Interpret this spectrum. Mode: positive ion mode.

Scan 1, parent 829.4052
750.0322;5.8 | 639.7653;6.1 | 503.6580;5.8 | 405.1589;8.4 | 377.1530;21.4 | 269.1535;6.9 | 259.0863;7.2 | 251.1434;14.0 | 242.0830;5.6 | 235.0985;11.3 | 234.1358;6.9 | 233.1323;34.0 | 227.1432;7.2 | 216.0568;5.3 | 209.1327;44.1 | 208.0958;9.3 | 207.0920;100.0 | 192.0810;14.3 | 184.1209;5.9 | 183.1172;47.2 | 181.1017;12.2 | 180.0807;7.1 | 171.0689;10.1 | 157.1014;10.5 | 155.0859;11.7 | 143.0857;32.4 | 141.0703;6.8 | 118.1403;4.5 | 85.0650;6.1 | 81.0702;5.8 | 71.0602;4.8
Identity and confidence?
Fragments with one fitting formula: 157.1014 C12H13+, 155.0859 C12H11+, 143.0857 C11H11+, 141.0703 C11H9+, 85.0650 C5H9O+, 81.0702 C6H9+. RT = 5.1 min
